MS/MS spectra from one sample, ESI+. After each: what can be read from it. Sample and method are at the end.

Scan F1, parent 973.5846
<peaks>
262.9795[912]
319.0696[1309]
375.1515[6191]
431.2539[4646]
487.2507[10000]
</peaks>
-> Tentative composition C58H87O8P2+. A better scan would help confirm this. RT = 15.9 min.
Ranked candidates for C29H43O4P [2M+H]+: CC(C)(C)c1cc2c(c(C(C)(C)C)c1)OP(=O)(O)Oc1c(cc(C(C)(C)C)cc1C(C)(C)C)C2 (0.30) | not listed (0.70)
Peaks: 319.0696 C9H21O8P2+ | 487.2507 C28H41O3P2+

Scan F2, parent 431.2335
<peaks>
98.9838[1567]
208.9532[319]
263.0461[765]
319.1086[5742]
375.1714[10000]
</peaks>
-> Precursor loses C4H8 to 375.1714. Ranked ion formulas (unconfirmed): C25H36O4P+, score 0.43. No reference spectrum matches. RT = 15.5 min

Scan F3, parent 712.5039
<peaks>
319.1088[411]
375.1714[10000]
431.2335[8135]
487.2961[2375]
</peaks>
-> Ranked ion formulas (unconfirmed): C43H71NO5P+, score 0.23. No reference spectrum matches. RT = 15.2 min

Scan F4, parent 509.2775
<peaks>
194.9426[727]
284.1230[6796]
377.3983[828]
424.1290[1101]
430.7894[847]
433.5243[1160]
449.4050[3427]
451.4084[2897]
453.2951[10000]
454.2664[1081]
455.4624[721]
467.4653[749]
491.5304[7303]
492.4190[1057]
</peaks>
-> The ion is C29H43NaO4P+. Another ion of the same compound would help confirm this. RT = 15.3 min

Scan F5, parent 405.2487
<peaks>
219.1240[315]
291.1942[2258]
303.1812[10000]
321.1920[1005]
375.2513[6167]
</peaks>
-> Ranked ion formulas (unconfirmed): C21H33N4O4+, score 0.37. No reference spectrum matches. RT = 15.8 min

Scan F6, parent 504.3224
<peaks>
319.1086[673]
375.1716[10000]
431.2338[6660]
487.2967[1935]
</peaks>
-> Tentative composition C29H47NO4P+. RT = 15.6 min.
Ranked candidates for C29H43O4P [M+NH4]+: CC(C)(C)c1cc2c(c(C(C)(C)C)c1)OP(=O)(O)Oc1c(cc(C(C)(C)C)cc1C(C)(C)C)C2 (0.47) | not listed (0.53)
Peaks: 319.1086 C17H20O4P+ | 375.1716 C21H28O4P+ | 431.2338 C25H36O4P+ | 487.2967 C29H44O4P+

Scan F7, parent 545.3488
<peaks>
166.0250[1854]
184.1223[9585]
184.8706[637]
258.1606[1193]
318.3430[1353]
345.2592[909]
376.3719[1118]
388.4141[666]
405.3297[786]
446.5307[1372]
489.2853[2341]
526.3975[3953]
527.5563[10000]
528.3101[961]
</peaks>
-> Tentative composition C31H50N2O4P+. Another ion of the same compound would help confirm this. RT = 15.9 min

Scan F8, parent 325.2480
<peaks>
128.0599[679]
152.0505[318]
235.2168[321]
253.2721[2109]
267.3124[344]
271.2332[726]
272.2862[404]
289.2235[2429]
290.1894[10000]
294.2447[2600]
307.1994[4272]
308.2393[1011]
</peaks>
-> Tentative composition C18H33N2O3+. A better scan would help confirm this. Much of the strong signal is not assigned to this ion. RT = 15.4 min

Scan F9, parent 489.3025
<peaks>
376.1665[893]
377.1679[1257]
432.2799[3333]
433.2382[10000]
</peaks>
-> Tentative composition C29H44O4P+. What was isolated is the M+2 isotope of that ion. RT = 15.8 min

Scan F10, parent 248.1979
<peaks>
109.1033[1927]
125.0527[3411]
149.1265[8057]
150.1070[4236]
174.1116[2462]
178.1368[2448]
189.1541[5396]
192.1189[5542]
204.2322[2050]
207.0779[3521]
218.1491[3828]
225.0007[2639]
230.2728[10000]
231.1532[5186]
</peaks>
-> The ion is C14H27NNaO+. Another ion of the same compound would help confirm this. Much of the strong signal is not assigned to this ion. RT = 15.5 min

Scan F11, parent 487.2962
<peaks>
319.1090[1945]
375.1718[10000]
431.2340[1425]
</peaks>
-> [M+H]+ of C29H43O4P; best candidate, uncertain: CC(C)(C)c1cc2c(c(C(C)(C)C)c1)OP(=O)(O)Oc1c(cc(C(C)(C)C)cc1C(C)(C)C)C2. RT = 15.7 min.
Ranked candidates for C29H43O4P [M+H]+: CC(C)(C)c1cc2c(c(C(C)(C)C)c1)OP(=O)(O)Oc1c(cc(C(C)(C)C)cc1C(C)(C)C)C2 (0.54) | CC(C)(C)c1ccc2c(C(C)(C)C)c1Cc1c(C(C)(C)C)ccc(c1C(C)(C)C)OP(=O)(O)O2 (0.04) | COP1(=O)Oc2c(cc(C(C)(C)C)cc2C(C)(C)C)-c2cc(C(C)(C)C)cc(C(C)(C)C)c2O1 (0.04) | CC(C)(C)c1cc2c(c(C(C)(C)C)c1)Cc1c(cc(C(C)(C)C)cc1C(C)(C)C)OP(=O)(O)O2 (0.04) | not listed (0.34)
Peaks: 319.1090 C17H20O4P+ | 375.1718 C21H28O4P+ | 431.2340 C25H36O4P+

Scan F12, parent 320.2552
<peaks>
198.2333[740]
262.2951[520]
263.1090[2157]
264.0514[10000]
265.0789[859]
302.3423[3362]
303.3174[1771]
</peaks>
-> Tentative composition C18H35NNaO2+. Another ion of the same compound would help confirm this. Much of the strong signal is not assigned to this ion. RT = 15.5 min

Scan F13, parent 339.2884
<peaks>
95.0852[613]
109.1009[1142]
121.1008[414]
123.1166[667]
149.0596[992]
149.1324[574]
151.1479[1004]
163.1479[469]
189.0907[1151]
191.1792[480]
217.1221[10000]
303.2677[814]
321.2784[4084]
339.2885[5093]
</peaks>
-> The ion is C21H39O3+. RT = 15.3 min

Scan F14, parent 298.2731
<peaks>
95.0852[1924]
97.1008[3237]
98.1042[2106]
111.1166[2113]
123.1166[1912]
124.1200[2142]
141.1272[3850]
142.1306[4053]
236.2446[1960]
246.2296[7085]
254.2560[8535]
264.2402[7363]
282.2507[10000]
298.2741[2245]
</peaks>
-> Tentative composition C18H36NO2+. Much of the strong signal is not assigned to this ion. RT = 15.6 min

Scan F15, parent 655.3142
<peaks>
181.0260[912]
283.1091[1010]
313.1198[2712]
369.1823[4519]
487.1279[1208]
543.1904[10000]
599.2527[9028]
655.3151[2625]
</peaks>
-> Precursor loses C4H8 to 599.2527. Ranked ion formulas (unconfirmed): C40H44N2NaO5+, score 0.21. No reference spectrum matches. RT = 15.7 min

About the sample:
Organism: Homo sapiens
MS platform: LTQ Orbitrap Velos
Study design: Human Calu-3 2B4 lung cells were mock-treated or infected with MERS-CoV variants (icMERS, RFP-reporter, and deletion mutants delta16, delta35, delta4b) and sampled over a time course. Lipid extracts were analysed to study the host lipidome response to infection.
Treatment: mock infection
Material: Calu-3 2B4 cells
Method: lipidomics, positive mode
Time: 18 hours
Dataset: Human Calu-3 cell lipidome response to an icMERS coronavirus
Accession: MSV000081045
